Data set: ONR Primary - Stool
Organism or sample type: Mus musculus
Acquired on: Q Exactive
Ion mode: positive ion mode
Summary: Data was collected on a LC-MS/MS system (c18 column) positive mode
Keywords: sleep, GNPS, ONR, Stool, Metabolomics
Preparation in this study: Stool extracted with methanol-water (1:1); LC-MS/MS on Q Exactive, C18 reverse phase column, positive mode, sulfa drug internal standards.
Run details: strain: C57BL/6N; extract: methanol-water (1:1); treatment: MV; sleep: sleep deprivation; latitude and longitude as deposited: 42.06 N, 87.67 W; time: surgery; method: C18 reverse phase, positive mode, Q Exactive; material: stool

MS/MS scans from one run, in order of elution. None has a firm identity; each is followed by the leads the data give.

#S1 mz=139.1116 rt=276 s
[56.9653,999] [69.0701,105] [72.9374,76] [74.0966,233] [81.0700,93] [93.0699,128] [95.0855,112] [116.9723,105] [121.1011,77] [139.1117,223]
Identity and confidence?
Composition C9H15O+; not identified further. Some main peaks are unassigned, so the spectrum may be mixed.

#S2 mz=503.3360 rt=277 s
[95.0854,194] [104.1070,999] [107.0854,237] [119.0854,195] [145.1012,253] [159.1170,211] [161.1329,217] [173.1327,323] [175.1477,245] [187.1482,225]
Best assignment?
Composition C30H47O6+; not identified further.
Fragment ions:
95.0854 C7H11+
107.0854 C8H11+
119.0854 C9H11+
145.1012 C11H13+
159.1170 C12H15+
161.1329 C12H17+
173.1327 C13H17+
175.1477 C13H19+
187.1482 C14H19+

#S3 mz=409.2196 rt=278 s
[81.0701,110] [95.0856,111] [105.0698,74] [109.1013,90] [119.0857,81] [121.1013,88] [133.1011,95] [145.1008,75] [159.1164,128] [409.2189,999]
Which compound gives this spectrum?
Small ions: 159.1164 C12H15+, 145.1008 C11H13+, 133.1011 C10H13+, 121.1013 C9H13+, 119.0857 C9H11+, 109.1013 C8H13+, 105.0698 C8H9+, 95.0856 C7H11+, 81.0701 C6H9+.

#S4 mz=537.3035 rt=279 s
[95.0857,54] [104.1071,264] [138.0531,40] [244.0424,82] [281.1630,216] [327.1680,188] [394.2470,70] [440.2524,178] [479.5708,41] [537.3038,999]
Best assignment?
C28H42N4NaO5+; most likely C28H42N4O5 as [M+Na]+. No structure assigned. Another ion of the same compound would help confirm this.
Fragment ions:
95.0857 C7H11+
104.1071 C5H14NO+
138.0531 C5H9NNaO2+
281.1630 C16H22N2NaO+
327.1680 C17H24N2NaO3+
537.3038 C28H42N4NaO5+ (precursor)

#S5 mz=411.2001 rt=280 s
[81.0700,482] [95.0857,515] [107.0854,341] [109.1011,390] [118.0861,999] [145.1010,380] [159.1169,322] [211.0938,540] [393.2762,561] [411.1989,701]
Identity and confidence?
Tentative composition C19H32NaO8+. This scan alone may not settle the call.
Fragment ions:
81.0700 C6H9+
95.0857 C7H11+
107.0854 C8H11+
109.1011 C8H13+
145.1010 C11H13+
159.1169 C12H15+
211.0938 C9H16NaO4+
411.1989 C19H32NaO8+ (precursor)
Ranked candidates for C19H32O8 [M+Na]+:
0.12 5a,6a-Epoxy-7E-megastigmene-3a,9e-diol 3-glucoside, CC(O)C=CC12OC1(C)CC(OC1OC(CO)C(O)C(O)C1O)CC2(C)C
0.88 something else

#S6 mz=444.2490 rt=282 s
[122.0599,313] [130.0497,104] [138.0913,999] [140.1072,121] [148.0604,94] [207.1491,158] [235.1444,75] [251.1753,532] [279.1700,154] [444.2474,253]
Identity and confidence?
Formula candidates: C24H34N3O5+ (97% of fragment height). Top candidate: [M+H]+ of C24H33N3O5. Under C24H34N3O5+: assigned ions: 279.1700 C15H23N2O3+, 251.1753 C14H23N2O2+, 235.1444 C13H19N2O2+, 207.1491 C12H19N2O+, 148.0604 C5H10NO4+, 140.1072 C8H14NO+, 138.0913 C8H12NO+, 130.0497 C5H8NO3+, 122.0599 C7H8NO+.

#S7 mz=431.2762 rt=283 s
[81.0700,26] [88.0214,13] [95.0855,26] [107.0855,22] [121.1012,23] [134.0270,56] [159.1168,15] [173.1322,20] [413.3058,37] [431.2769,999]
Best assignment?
C24H40NaO5+; most likely C24H40O5 as [M+Na]+. No structure assigned. This scan alone may not settle the call.
Fragment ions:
81.0700 C6H9+
95.0855 C7H11+
107.0855 C8H11+
121.1012 C9H13+
159.1168 C12H15+
173.1322 C13H17+
431.2769 C24H40NaO5+ (precursor)
Ranked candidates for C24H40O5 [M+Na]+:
0.18 cholic acid, CC(CCC(=O)O)C1CCC2C3C(O)CC4CC(O)CCC4(C)C3CC(O)C12C
0.04 CC(C(=O)OCCO)C1CCC2C3C(O)CC4CC(O)CCC4(C)C3CCC12C
0.03 3alpha,11beta,12beta-Trihydroxy-5beta-cholan-24-oic Acid, CC(CCC(=O)O)C1CCC2C3CCC4CC(O)CCC4(C)C3C(O)C(O)C12C
0.03 6a,12a-Dihydroxylithocholic acid, CC(CCC(=O)O)C1CCC2C3CC(O)C4CC(O)CCC4(C)C3CC(O)C12C
0.03 1,3,12-Trihydroxycholan-24-oic acid, CC(CCC(=O)O)C1CCC2C3CCC4CC(O)CC(O)C4(C)C3CC(O)C12C
0.69 something else

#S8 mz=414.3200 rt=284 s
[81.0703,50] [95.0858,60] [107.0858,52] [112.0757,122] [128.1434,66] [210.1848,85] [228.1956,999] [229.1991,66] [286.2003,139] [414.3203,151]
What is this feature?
Tentative composition C23H44NO5+. This scan alone may not settle the call.
Fragment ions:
81.0703 C6H9+
95.0858 C7H11+
107.0858 C8H11+
112.0757 C6H10NO+
128.1434 C8H18N+
210.1848 C13H24NO+
228.1956 C13H26NO2+
286.2003 C15H28NO4+
414.3203 C23H44NO5+ (precursor)

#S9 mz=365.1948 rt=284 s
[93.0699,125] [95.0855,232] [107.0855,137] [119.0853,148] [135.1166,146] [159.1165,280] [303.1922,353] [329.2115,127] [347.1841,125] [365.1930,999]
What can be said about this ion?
Tentative composition C18H30NaO6+. This scan alone may not settle the call.
Fragment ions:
93.0699 C7H9+
95.0855 C7H11+
107.0855 C8H11+
119.0853 C9H11+
135.1166 C10H15+
159.1165 C12H15+
303.1922 C17H28NaO3+ (CH2O3 lost)
347.1841 C18H28NaO5+ (H2O lost)
365.1930 C18H30NaO6+ (precursor)

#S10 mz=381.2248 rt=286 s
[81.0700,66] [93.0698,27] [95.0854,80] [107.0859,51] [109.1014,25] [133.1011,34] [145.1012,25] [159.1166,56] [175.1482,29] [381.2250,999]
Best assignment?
Small ions: 159.1166 C12H15+, 145.1012 C11H13+, 133.1011 C10H13+, 109.1014 C8H13+, 107.0859 C8H11+, 95.0854 C7H11+, 93.0698 C7H9+, 81.0700 C6H9+.

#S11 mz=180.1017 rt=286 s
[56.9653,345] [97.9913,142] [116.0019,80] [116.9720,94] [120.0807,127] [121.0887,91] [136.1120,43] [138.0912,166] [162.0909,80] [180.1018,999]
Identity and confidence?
Composition C10H14NO2+; not identified further.

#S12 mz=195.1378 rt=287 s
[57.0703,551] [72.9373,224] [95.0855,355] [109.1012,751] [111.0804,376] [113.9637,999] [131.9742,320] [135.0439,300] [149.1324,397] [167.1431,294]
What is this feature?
C12H19O2+; most likely C12H18O2 as [M+H]+. No structure assigned.
Fragment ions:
57.0703 C4H9+
95.0855 C7H11+
109.1012 C8H13+ (C4H6O2 lost)
111.0804 C7H11O+ (C5H8O lost)
149.1324 C11H17+ (CH2O2 lost)
167.1431 C11H19O+ (CO lost)

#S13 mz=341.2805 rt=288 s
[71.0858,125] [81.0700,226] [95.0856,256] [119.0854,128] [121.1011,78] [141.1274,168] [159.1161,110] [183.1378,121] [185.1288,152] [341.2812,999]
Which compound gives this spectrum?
Tentative composition C19H37N2O3+. This scan alone may not settle the call.
Fragment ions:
71.0858 C5H11+
81.0700 C6H9+
95.0856 C7H11+
119.0854 C9H11+
121.1011 C9H13+
141.1274 C9H17O+
159.1161 C12H15+
183.1378 C11H19O2+
185.1288 C9H17N2O2+
341.2812 C19H37N2O3+ (precursor)

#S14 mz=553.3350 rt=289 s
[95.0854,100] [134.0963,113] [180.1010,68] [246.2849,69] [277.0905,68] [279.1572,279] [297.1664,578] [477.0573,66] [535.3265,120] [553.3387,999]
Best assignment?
Formula candidates: C29H46N4NaO5+ (82% of fragment height). Neutral losses: H2O to 535.3265. Small ions: 134.0963 C9H12N+, 95.0854 C7H11+.

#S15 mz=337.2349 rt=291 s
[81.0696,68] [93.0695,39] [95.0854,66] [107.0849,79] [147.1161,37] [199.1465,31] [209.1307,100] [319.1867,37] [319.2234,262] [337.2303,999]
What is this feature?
Formula candidates: C18H34NaO4+ (68% of fragment height). Small ions: 147.1161 C11H15+, 107.0849 C8H11+, 95.0854 C7H11+, 93.0695 C7H9+, 81.0696 C6H9+.
